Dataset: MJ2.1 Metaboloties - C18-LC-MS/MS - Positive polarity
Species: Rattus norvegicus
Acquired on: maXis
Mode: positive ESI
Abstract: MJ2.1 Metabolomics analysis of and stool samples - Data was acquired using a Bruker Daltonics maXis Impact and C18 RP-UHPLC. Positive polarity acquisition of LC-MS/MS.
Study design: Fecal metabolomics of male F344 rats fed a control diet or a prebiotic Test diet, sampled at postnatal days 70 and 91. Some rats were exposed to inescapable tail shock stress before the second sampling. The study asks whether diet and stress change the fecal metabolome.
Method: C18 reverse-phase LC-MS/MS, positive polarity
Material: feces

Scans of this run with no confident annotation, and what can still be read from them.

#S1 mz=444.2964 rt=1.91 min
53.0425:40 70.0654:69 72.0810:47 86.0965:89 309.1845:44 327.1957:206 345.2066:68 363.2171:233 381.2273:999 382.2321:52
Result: Fragments with one fitting formula: 86.0965 C5H12N+, 70.0654 C4H8N+. Tentative formulas, best first: C23H42NO7+, score 0.28. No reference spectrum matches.

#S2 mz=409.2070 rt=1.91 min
72.0811:74[C4H10N+] 74.0752:59 84.0811:77[C5H10N+] 86.0966:980[C5H12N+] 124.0021:58 141.1022:100[C7H13N2O+] 155.1182:239[C8H15N2O+] 183.1132:133[C9H15N2O2+] 190.7812:104 200.1397:999[C9H18N3O2+] 201.1432:87 228.1352:233[C10H18N3O3+] 234.0496:71 234.2653:58 258.7622:63 308.3017:71 369.4185:76
Result: Tentatively Asn-Leu-Tyr, CC(C)CC(NC(=O)C(N)CC(N)=O)C(=O)NC(Cc1ccc(O)cc1)C(=O)O or a related isomer (C19H28N4O6, [M+H]+). Likely class: Polypeptides. Estimated probability 0.53.
Candidates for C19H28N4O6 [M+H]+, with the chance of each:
- Asn-Leu-Tyr, CC(C)CC(NC(=O)C(N)CC(N)=O)C(=O)NC(Cc1ccc(O)cc1)C(=O)O 9%
- Asn-Ile-Tyr, CCC(C)C(NC(=O)C(N)CC(N)=O)C(=O)NC(Cc1ccc(O)cc1)C(=O)O 7%
- none of these 84%

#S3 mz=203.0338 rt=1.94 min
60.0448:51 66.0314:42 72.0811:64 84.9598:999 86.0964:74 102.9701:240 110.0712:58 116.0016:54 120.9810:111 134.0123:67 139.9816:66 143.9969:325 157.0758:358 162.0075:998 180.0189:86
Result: Likely calcium adduct ion: CaC5H11N2O4+. Estimated probability 0.66.

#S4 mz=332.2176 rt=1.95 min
72.0811:157[C4H10N+] 74.0602:70[C3H8NO+] 101.0710:116[C4H9N2O+] 128.1071:77[C7H14NO+] 129.1022:65[C6H13N2O+] 173.1285:999[C8H17N2O2+] 201.1232:238[C9H17N2O3+]
Result: Likely formula C15H29N3O5 ([M+H]+, ion C15H30N3O5+). Estimated probability 0.97.
Candidates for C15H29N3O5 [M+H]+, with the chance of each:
- Thr-Val-Leu, CC(C)CC(NC(=O)C(NC(=O)C(N)C(C)O)C(C)C)C(=O)O 20%
- Thr-Val-Ile, CCC(C)C(NC(=O)C(NC(=O)C(N)C(C)O)C(C)C)C(=O)O 14%
- none of these 66%

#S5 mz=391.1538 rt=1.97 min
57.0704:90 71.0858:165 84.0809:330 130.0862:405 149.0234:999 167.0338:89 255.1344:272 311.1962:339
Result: Losses from the precursor: SO3 to 311.1962. Fragments with one fitting formula: 84.0809 C5H10N+, 71.0858 C5H11+, 57.0704 C4H9+. Often a marker: 84.0809 (lysine or pipecolate immonium); isomers are possible. Tentative formulas, best first: C16H27N2O7S+, score 0.10. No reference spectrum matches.

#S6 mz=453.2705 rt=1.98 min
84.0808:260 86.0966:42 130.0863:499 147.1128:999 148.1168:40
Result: Fragments with one fitting formula: 147.1128 C6H15N2O2+, 130.0863 C6H12NO2+, 84.0808 C5H10N+. Often a marker: 84.0808 (lysine or pipecolate immonium); isomers are possible. Tentative formulas, best first: C22H37N4O6+, score 0.27. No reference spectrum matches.

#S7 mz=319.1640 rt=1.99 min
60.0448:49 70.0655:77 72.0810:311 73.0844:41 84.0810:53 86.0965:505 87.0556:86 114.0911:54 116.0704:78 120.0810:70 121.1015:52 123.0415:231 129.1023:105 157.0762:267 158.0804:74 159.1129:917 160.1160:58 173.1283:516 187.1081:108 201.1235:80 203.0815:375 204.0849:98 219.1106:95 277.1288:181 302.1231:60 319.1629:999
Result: Fragments with one fitting formula: 159.1129 C7H15N2O2+, 157.0762 C10H9N2+, 129.1023 C6H13N2O+, 121.1015 C9H13+, 120.0810 C8H10N+, 116.0704 C5H10NO2+, 87.0556 C3H7N2O+, 86.0965 C5H12N+, 84.0810 C5H10N+, 72.0810 C4H10N+, 70.0655 C4H8N+, 60.0448 C2H6NO+. Often a marker: 86.0965 (leucine or isoleucine immonium); isomers are possible. No confident formula. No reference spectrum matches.

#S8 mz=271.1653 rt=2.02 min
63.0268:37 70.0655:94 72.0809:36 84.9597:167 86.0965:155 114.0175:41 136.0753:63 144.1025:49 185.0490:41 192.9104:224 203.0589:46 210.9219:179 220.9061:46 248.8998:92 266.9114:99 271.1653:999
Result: Likely inorganic or metal-containing ion. A better scan would help confirm this. Estimated probability 0.76.

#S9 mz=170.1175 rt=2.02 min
56.9656:67 61.0082:60 69.0702:83[C5H9+] 72.0447:638[C3H6NO+] 72.0812:132[C4H10N+] 79.0544:270[C6H7+] 81.0698:73[C6H9+] 83.0857:148[C6H11+] 85.0648:640[C5H9O+] 88.9527:935 89.0709:999 90.1235:72 95.0856:622[C7H11+] 97.0075:117 105.0698:95[C8H9+] 106.9632:293 107.0855:93[C8H11+] 107.9593:108 109.0649:144[C7H9O+] 110.0601:932[C6H8NO+] 110.0964:185[C7H12N+] 113.8683:76 120.0236:99 123.0804:477[C8H11O+] 123.9658:121 124.0843:98 124.9739:130 127.1124:69[C8H15O+] 133.0649:69 138.0910:671[C8H12NO+] 140.1072:401[C8H14NO+] 146.9819:145 147.9452:85 148.0188:122 151.0757:111 170.1183:942[C9H16NO2+ (precursor)]
Result: Tentative composition C9H16NO2+. Estimated probability 0.77.

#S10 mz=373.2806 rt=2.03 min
70.0654:240[C4H8N+] 72.0810:300[C4H10N+] 84.0442:81[C4H6NO+] 84.0809:788[C5H10N+] 86.0966:703[C5H12N+] 129.1021:999[C6H13N2O+] 147.0772:53[C5H11N2O3+] 197.1645:64[C11H21N2O+] 242.1865:95[C12H24N3O2+] 317.1747:58 365.1178:59 373.2809:243[C18H37N4O4+ (precursor)]
Result: Tentatively Lys-Ile-Leu, CCC(C)C(NC(=O)C(N)CCCCN)C(=O)NC(CC(C)C)C(=O)O or a related isomer (C18H36N4O4, [M+H]+). Likely class: Polypeptides. Estimated probability 0.52.

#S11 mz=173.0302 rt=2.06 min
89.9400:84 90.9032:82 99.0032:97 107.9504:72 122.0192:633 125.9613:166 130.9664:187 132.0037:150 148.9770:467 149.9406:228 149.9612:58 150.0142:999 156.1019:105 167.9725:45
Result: Likely inorganic or metal-containing ion. Estimated probability 0.80.

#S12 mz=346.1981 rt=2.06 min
70.0654:91[C4H8N+] 72.0810:555[C4H10N+] 84.0807:55[C5H10N+] 86.0964:321[C5H12N+] 88.0392:40[C3H6NO2+] 127.0867:131[C6H11N2O+] 132.1019:109[C6H14NO2+] 142.0865:149[C7H12NO2+] 157.0764:54[C10H9N2+] 169.0970:123[C8H13N2O2+] 186.1241:45[C8H16N3O2+] 187.1077:999[C8H15N2O3+] 203.0810:240 214.1184:51[C9H16N3O3+] 215.1031:259[C9H15N2O4+]
Result: Tentatively Asp-Val-Leu, CC(C)CC(NC(=O)C(NC(=O)C(N)CC(=O)O)C(C)C)C(=O)O or a related isomer (C15H27N3O6, [M+H]+). Estimated probability 0.51.
Candidates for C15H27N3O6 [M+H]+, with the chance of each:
- Asp-Val-Leu, CC(C)CC(NC(=O)C(NC(=O)C(N)CC(=O)O)C(C)C)C(=O)O 29%
- Asp-Val-Ile, CCC(C)C(NC(=O)C(NC(=O)C(N)CC(=O)O)C(C)C)C(=O)O 12%
- none of these 59%

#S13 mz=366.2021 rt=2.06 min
70.0656:50[C4H8N+] 86.0965:999[C5H12N+] 136.0755:107[C8H10NO+] 157.1337:652[C8H17N2O+] 165.0549:56[C9H9O3+] 182.0811:167[C9H12NO3+] 185.1283:213[C9H17N2O2+] 313.1783:43
Result: Tentatively Ala-Ile-Tyr, CCC(C)C(NC(=O)C(C)N)C(=O)NC(Cc1ccc(O)cc1)C(=O)O or a related isomer (C18H27N3O5, [M+H]+). Estimated probability 0.52.
Candidates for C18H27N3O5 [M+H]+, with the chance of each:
- Ile-Ala-Tyr, CCC(C)C(N)C(=O)NC(C)C(=O)NC(Cc1ccc(O)cc1)C(=O)O 17%
- Ala-Ile-Tyr, CCC(C)C(NC(=O)C(C)N)C(=O)NC(Cc1ccc(O)cc1)C(=O)O 10%
- Leu-Ala-Tyr, CC(C)CC(N)C(=O)NC(C)C(=O)NC(Cc1ccc(O)cc1)C(=O)O 6%
- none of these 67%

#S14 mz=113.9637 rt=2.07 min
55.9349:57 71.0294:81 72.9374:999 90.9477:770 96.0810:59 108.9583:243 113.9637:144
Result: Likely iron adduct ion: FeC2H4NO+. Estimated probability 0.97.

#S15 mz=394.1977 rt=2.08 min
70.0654:88[C4H8N+] 72.0809:94[C4H10N+] 84.0444:57[C4H6NO+] 84.0811:73[C5H10N+] 86.0965:999[C5H12N+] 120.0807:928[C8H10N+] 129.1020:49[C6H13N2O+] 191.7837:47 233.1651:411[C14H21N2O+] 281.1124:97[C13H17N2O5+]
Result: Tentatively Ile-Phe-Asp, CCC(C)C(N)C(=O)NC(Cc1ccccc1)C(=O)NC(CC(=O)O)C(=O)O or a related isomer (C19H27N3O6, [M+H]+). Likely class: Carboxylic acids and derivatives. Estimated probability 0.51.
Candidates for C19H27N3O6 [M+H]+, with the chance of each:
- Ile-Phe-Asp, CCC(C)C(N)C(=O)NC(Cc1ccccc1)C(=O)NC(CC(=O)O)C(=O)O 51%
- Leu-Phe-Asp, CC(C)CC(N)C(=O)NC(Cc1ccccc1)C(=O)NC(CC(=O)O)C(=O)O 9%
- none of these 40%
